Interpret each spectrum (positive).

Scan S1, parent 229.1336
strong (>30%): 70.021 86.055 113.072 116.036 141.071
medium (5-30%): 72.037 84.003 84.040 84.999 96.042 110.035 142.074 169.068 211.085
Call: Low-mass fragments fit 141.071 C11H9+, 113.072 C5H9N2O+. RT 0.7 min.

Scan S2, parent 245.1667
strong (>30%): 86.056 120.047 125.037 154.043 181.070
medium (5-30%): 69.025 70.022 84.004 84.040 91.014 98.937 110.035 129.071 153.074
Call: Low-mass fragments fit 129.071 C10H9+. RT 1.3 min.

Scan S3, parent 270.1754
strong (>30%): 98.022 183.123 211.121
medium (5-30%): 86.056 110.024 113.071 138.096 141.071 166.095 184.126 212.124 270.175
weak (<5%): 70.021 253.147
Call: Unassigned. RT 0.8 min.

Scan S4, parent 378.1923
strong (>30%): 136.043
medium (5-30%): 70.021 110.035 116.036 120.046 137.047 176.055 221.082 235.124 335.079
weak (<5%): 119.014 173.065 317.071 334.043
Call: Likely magnesium adduct ion: MgC11H31N4O7Na+. A better scan would help confirm this. Estimated probability 0.64. RT 1.4 min.

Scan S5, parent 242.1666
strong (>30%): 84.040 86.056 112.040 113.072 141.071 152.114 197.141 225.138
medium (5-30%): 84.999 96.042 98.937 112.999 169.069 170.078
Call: Unassigned. RT 0.6 min.

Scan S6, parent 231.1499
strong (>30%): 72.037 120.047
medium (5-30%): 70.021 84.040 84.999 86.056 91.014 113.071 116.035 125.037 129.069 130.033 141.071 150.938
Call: Low-mass fragments fit 129.069 C10H9+, 113.071 C5H9N2O+. RT 1.0 min.

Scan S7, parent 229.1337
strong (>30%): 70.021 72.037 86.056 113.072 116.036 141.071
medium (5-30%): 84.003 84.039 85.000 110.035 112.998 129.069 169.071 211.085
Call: Low-mass fragments fit 141.071 C11H9+, 113.072 C5H9N2O+. RT 0.7 min.

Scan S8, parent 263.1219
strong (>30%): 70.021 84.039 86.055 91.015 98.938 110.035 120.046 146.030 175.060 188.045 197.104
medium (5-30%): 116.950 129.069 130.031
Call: Low-mass fragments fit 129.069 C10H9+, 110.035 C4H4N3O+. RT 1.0 min.

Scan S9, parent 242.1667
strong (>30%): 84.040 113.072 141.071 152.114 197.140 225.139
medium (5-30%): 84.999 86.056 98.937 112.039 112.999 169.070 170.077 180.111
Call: Neutral losses: NH3 to 225.139. RT 0.6 min.

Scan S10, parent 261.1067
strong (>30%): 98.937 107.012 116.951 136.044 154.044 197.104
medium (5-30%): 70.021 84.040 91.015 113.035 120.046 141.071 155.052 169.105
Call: Low-mass fragments fit 113.035 C4H5N2O2+. RT 1.1 min.

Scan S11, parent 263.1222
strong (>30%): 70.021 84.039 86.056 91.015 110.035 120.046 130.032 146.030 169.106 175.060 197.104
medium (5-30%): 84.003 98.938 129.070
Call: Low-mass fragments fit 129.070 C10H9+, 110.035 C4H4N3O+. RT 1.0 min.

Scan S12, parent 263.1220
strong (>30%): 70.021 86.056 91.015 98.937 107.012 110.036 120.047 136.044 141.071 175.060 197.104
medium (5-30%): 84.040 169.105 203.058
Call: Unassigned. RT 1.0 min.

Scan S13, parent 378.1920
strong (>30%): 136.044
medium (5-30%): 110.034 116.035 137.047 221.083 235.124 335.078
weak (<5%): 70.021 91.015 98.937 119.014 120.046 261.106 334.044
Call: Likely magnesium adduct ion: MgC11H31N4O7Na+. A better scan would help confirm this. Estimated probability 0.64. RT 1.4 min.

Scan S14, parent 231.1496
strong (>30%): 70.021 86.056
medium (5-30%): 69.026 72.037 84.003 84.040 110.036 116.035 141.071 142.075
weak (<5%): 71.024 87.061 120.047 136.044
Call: Low-mass fragments fit 141.071 C11H9+. RT 0.7 min.

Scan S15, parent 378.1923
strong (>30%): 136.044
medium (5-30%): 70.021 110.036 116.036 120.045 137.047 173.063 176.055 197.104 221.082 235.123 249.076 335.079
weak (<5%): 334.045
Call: Likely magnesium adduct ion: MgC11H31N4O7Na+. A better scan would help confirm this. Estimated probability 0.55. RT 1.5 min.

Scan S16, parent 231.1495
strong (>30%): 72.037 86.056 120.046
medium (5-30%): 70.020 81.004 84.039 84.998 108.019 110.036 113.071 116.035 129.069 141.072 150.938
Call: Low-mass fragments fit 129.069 C10H9+, 113.071 C5H9N2O+. RT 1.1 min.

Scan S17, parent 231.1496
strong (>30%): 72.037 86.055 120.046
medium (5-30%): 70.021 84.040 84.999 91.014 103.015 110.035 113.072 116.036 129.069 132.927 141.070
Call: Low-mass fragments fit 141.070 C11H9+, 113.072 C5H9N2O+. RT 1.0 min.

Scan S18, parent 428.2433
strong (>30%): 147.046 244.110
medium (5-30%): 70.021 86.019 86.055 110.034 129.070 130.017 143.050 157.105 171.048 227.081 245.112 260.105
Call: Low-mass fragments fit 129.070 C10H9+, 110.034 C4H4N3O+. RT 0.9 min.

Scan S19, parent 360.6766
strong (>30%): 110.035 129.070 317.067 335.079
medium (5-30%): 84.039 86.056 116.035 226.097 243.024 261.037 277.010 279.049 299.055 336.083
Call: Low-mass fragments fit 129.070 C10H9+, 110.035 C4H4N3O+. RT 1.3 min.

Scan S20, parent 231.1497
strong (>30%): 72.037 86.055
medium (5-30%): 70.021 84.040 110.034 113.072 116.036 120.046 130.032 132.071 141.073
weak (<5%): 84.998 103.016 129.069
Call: Low-mass fragments fit 113.072 C5H9N2O+. RT 1.0 min.

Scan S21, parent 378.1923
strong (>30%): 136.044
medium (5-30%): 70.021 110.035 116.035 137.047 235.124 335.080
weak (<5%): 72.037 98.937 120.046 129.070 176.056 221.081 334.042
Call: Likely magnesium adduct ion: MgC11H31N4O7Na+. A better scan would help confirm this. Estimated probability 0.62. RT 1.4 min.

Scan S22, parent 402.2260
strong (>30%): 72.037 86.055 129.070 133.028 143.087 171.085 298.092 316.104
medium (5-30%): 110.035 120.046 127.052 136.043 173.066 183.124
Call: Low-mass fragments fit 129.070 C10H9+, 110.035 C4H4N3O+. RT 1.1 min.

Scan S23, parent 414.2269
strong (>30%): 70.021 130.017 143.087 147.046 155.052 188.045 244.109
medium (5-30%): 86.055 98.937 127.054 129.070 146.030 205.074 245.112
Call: Low-mass fragments fit 129.070 C10H9+, 127.054 C10H7+. RT 0.8 min.

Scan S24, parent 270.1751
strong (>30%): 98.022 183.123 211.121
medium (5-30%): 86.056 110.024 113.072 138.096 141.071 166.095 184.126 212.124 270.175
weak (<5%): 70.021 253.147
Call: No confident match or formula. RT 0.8 min.

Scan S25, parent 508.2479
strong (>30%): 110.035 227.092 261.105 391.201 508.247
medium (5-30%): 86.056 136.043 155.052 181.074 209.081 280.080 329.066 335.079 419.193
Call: Low-mass fragments fit 110.035 C4H4N3O+. RT 1.4 min.

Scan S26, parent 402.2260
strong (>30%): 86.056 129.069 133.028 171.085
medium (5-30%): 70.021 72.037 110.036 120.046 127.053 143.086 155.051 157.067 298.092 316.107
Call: Low-mass fragments fit 143.086 C11H11+, 129.069 C10H9+. RT 1.1 min.

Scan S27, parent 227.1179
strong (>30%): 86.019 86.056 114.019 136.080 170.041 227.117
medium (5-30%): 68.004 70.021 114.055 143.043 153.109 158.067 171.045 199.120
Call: Not annotated. RT 1.5 min.

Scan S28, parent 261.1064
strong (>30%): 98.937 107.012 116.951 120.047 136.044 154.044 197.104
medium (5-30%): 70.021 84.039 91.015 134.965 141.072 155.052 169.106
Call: No confident match or formula. RT 1.1 min.

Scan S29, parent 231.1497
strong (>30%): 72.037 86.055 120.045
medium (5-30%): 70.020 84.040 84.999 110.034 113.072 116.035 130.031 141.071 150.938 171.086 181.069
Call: Unknown. RT 1.0 min.

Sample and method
Organism: Paenibacillus
Acquired on: impact HD
Run details: time: 96 h; material: bacterial culture extract; medium: BHI; treatment: coffee extract
Project: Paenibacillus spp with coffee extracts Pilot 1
Tags: Paenibacillus, Coffee
